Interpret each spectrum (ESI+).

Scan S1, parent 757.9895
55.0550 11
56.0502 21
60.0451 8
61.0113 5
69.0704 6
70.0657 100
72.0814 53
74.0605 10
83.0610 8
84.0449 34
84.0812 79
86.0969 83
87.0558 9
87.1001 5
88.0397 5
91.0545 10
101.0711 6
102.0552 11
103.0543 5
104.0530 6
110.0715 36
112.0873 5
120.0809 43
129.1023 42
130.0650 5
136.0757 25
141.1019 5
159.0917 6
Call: Small ions: 159.0917 C10H11N2+, 141.1019 C7H13N2O+, 136.0757 C8H10NO+, 129.1023 C6H13N2O+, 120.0809 C8H10N+, 110.0715 C5H8N3+, 103.0543 C8H7+, 102.0552 C4H8NO2+, 101.0711 C4H9N2O+, 91.0545 C7H7+, 87.0558 C3H7N2O+, 86.0969 C5H12N+, 84.0812 C5H10N+, 84.0449 C4H6NO+, 83.0610 C4H7N2+, 74.0605 C3H8NO+, 72.0814 C4H10N+, 70.0657 C4H8N+, 69.0704 C5H9+. Possible markers: 136.0757 (tyrosine immonium), 120.0809 (phenylalanine immonium), 110.0715 (histidine immonium). Formula: undetermined. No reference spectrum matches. RT = 5.9 min

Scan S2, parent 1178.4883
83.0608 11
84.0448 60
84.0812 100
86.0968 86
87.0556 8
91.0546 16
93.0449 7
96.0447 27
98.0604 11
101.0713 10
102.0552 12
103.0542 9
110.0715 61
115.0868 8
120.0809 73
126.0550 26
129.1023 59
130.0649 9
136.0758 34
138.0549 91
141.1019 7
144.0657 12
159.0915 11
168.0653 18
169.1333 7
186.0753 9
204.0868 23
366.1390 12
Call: Small ions: 169.1333 C9H17N2O+, 168.0653 C8H10NO3+, 159.0915 C10H11N2+, 144.0657 C6H10NO3+, 141.1019 C7H13N2O+, 138.0549 C7H8NO2+, 136.0758 C8H10NO+, 130.0649 C9H8N+, 129.1023 C6H13N2O+, 126.0550 C6H8NO2+, 120.0809 C8H10N+, 115.0868 C5H11N2O+, 110.0715 C5H8N3+, 103.0542 C8H7+, 102.0552 C4H8NO2+, 101.0713 C4H9N2O+, 98.0604 C5H8NO+, 96.0447 C5H6NO+, 93.0449 C5H5N2+, 91.0546 C7H7+, 87.0556 C3H7N2O+, 86.0968 C5H12N+, 84.0812 C5H10N+, 84.0448 C4H6NO+, 83.0608 C4H7N2+. Possible markers: 136.0758 (tyrosine immonium), 120.0809 (phenylalanine immonium), 110.0715 (histidine immonium). Formula: undetermined. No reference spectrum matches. RT = 5.9 min

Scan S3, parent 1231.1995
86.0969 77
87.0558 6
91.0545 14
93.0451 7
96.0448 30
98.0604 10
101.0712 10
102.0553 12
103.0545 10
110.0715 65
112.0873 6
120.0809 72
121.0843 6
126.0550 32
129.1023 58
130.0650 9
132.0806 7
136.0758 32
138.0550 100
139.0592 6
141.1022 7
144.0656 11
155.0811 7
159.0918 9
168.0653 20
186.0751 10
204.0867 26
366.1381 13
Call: Small ions: 168.0653 C8H10NO3+, 159.0918 C10H11N2+, 144.0656 C6H10NO3+, 141.1022 C7H13N2O+, 138.0550 C7H8NO2+, 136.0758 C8H10NO+, 132.0806 C9H10N+, 130.0650 C9H8N+, 129.1023 C6H13N2O+, 126.0550 C6H8NO2+, 120.0809 C8H10N+, 112.0873 C5H10N3+, 110.0715 C5H8N3+, 103.0545 C8H7+, 102.0553 C4H8NO2+, 101.0712 C4H9N2O+, 98.0604 C5H8NO+, 96.0448 C5H6NO+, 93.0451 C5H5N2+, 91.0545 C7H7+, 87.0558 C3H7N2O+, 86.0969 C5H12N+. Possible markers: 136.0758 (tyrosine immonium), 120.0809 (phenylalanine immonium), 110.0715 (histidine immonium). Formula: undetermined. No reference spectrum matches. RT = 5.9 min

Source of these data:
Organism or sample type: Mus musculus
Acquired on: Q Exactive
Method: C8 column, positive mode, Q Exactive
Run type: standard
Title: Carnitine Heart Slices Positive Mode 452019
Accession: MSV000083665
